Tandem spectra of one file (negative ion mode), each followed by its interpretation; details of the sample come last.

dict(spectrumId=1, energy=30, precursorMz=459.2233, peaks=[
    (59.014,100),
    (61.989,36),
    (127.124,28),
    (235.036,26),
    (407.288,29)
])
Ion formula C22H35O10-; adduct and structure open. A better scan would help confirm this. Much of the strong signal is not assigned to this ion. The spectrum may be mixed. RT 94 s.

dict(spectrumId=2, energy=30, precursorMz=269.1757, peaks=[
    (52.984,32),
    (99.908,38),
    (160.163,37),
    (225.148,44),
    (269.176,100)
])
Ion formula probably C15H25O4-. A better scan would help confirm this. The spectrum may be mixed. RT 95 s.

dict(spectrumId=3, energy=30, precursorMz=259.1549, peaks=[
    (59.014,60,"C2H3O2-"),
    (87.003,18),
    (87.009,100,"C3H3O3-"),
    (111.081,20,"C7H11O-"),
    (143.072,25,"C7H11O3-"),
    (259.154,35,"C13H23O5- (precursor)")
])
Ion C13H23O5-, likely [M+HCOO]- of C12H22O3; structure open. Confidence 0.72. The spectrum may be mixed. RT 95 s.

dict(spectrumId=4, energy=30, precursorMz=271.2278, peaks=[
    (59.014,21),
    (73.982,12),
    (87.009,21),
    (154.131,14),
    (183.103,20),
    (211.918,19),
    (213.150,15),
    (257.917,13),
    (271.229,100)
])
Ion formula probably C16H31O3-. The spectrum may be mixed. RT 95 s.

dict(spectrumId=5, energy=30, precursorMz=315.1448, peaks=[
    (59.014,100,"C2H3O2-"),
    (73.030,19,"C3H5O2-"),
    (87.008,27,"C3H3O3-"),
    (91.022,60),
    (143.072,17,"C7H11O3-"),
    (152.954,15),
    (315.144,19,"C15H23O7- (precursor)")
])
Ion formula probably C15H23O7-. A better scan would help confirm this. Confidence 0.77. The spectrum may be mixed. RT 94 s.

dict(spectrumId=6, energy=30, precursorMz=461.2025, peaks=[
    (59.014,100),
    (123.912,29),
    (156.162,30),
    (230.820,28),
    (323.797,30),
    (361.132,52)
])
Ion formula C21H33O11-; adduct and structure open. A better scan would help confirm this. The spectrum may be mixed. RT 94 s.

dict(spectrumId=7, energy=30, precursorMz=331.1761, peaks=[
    (59.014,100,"C2H3O2-"),
    (153.811,11),
    (271.120,12),
    (331.178,19,"C16H27O7- (precursor)")
])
Ion formula probably C16H27O7-. Confidence 0.79. The spectrum may be mixed. RT 95 s.

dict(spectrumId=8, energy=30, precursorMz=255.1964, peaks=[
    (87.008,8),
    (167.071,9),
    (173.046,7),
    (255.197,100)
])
Ion formula C15H27O3-; adduct and structure open. A better scan would help confirm this. The spectrum may be mixed. RT 94 s.

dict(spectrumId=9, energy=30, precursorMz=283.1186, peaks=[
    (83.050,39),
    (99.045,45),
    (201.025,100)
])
Ion formula probably C14H19O6-. A better scan would help confirm this. The spectrum may be mixed. RT 95 s.

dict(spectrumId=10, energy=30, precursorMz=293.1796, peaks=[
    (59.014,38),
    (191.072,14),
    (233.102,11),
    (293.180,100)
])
Likely magnesium adduct ion: MgC16H29OS-. Confidence 0.56. The spectrum may be mixed. RT 95 s.

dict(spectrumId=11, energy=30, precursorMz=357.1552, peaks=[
    (59.014,100,"C2H3O2-"),
    (87.008,42,"C3H3O3-"),
    (249.738,29),
    (282.915,29)
])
Ion formula probably C17H25O8-. Confidence 0.85. The spectrum may be mixed. RT 94 s.

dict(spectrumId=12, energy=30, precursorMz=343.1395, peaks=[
    (59.014,100,"C2H3O2-"),
    (87.009,28,"C3H3O3-"),
    (208.082,26),
    (343.136,31,"C16H23O8- (precursor)")
])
Ion formula probably C16H23O8-. Confidence 0.64. The spectrum may be mixed. RT 95 s.

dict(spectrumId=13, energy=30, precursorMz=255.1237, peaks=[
    (87.009,73,"C3H3O3-"),
    (121.119,77),
    (173.046,73,"C7H9O5- (C6H10 lost)"),
    (214.994,62),
    (255.124,100,"C13H19O5- (precursor)")
])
Ion formula C13H19O5-; adduct and structure open. A better scan would help confirm this. Confidence 0.91. The spectrum may be mixed. RT 94 s.

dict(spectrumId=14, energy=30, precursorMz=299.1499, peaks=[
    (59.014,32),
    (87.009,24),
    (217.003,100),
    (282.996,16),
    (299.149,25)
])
Ion formula probably C15H23O6-. Another ion of the same compound would help confirm this. The spectrum may be mixed. RT 94 s.

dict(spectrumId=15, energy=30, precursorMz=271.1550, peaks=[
    (59.014,72,"C2H3O2-"),
    (62.092,61),
    (87.009,98,"C3H3O3-"),
    (111.045,61,"C6H7O2-"),
    (183.103,100,"C10H15O3- (C4H8O2 lost)"),
    (271.153,85,"C14H23O5- (precursor)")
])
Ion formula probably C14H23O5-. Confidence 0.64. The spectrum may be mixed. RT 94 s.

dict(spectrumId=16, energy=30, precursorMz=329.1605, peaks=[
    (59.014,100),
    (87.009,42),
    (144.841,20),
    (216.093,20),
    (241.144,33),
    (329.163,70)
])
Candidate ion formulas, none certain: C17H21N4O3-, score 0.13. The spectrum may be mixed. RT 95 s.

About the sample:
Species: Caenorhabditis elegans
Acquired on: Thermo Orbitrap ID-X Tribrid
Material: whole worms (day 1 adults)
Method: negative mode lipidomics, C18
Medium: NGM plates with OP50, 51 mM NaCl
Genotype: osm-8(dr170) mutant
Time: day 1 adult
This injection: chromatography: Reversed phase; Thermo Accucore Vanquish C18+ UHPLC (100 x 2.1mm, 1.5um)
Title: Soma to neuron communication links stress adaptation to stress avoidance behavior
